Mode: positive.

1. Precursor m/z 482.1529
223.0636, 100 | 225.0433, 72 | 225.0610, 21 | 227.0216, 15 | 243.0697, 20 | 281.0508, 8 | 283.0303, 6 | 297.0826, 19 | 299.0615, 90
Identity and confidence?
Likely siloxane background ion. RT 430 s.

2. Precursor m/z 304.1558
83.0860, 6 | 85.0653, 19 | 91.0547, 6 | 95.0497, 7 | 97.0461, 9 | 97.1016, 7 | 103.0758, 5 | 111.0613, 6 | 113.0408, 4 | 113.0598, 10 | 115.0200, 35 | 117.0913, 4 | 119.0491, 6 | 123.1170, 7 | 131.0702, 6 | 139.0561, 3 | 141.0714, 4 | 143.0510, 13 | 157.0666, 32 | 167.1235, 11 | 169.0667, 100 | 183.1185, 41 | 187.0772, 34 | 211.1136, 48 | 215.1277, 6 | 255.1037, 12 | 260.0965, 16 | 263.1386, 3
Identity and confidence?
Small ions: 123.1170 C9H15+, 103.0758 C5H11O2+, 97.1016 C7H13+, 95.0497 C6H7O+, 91.0547 C7H7+, 85.0653 C5H9O+, 83.0860 C6H11+. No confident formula. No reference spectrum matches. RT 451 s.

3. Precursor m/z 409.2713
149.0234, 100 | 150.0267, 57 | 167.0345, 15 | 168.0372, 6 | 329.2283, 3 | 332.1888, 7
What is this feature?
The ion is C22H42KO4+. Another ion of the same compound would help confirm this. RT 461 s.

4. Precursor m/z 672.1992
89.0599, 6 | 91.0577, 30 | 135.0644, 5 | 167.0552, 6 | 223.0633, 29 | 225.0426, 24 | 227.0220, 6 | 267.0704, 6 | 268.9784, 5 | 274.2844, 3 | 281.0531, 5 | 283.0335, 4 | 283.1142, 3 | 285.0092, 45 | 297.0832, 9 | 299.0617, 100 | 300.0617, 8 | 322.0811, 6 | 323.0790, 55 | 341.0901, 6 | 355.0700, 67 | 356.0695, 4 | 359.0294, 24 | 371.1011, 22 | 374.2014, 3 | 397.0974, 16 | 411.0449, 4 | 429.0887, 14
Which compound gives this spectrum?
Likely siloxane background ion. RT 443 s.

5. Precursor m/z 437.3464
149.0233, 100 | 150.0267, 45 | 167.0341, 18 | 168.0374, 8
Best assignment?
C26H46NO4+; most likely C26H42O4 as [M+NH4]+. No structure assigned. Likely class: Benzene and substituted derivatives. The selected precursor is its M+1 isotope peak. RT 463 s.

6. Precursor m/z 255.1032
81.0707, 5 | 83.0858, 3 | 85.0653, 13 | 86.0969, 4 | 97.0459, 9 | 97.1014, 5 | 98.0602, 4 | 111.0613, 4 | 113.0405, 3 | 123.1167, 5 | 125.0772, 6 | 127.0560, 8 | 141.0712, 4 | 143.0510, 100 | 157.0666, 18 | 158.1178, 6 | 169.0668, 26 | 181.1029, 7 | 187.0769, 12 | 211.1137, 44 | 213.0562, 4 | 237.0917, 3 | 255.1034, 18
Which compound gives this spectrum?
Mass differences fit CO2 to 211.1137. Small ions: 158.1178 C8H16NO2+, 123.1167 C9H15+, 85.0653 C5H9O+, 81.0707 C6H9+. No confident formula. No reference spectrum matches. RT 470 s.

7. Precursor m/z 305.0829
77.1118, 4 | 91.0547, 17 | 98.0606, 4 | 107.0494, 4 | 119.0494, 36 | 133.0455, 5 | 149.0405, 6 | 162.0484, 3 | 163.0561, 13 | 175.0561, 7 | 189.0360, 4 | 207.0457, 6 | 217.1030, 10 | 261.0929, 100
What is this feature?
Mass differences fit CO2 to 261.0929. Small ions: 91.0547 C7H7+. No confident formula. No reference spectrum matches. RT 448 s.

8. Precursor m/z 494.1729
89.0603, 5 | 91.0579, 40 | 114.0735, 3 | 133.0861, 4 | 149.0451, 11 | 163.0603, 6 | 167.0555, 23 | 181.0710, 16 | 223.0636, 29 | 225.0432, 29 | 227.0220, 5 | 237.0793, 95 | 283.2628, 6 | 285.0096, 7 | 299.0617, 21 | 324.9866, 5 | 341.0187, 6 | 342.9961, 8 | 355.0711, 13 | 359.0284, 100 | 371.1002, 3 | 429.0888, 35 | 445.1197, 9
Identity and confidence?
Likely siloxane background ion. RT 435 s.

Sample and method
Species: Alteromonas
Instrument: Q Exactive
This injection: medium: iron-free medium; extract: PPL SPE, acidified to pH 2; genotype: wild type; method: native ESI with post-column iron addition
Study: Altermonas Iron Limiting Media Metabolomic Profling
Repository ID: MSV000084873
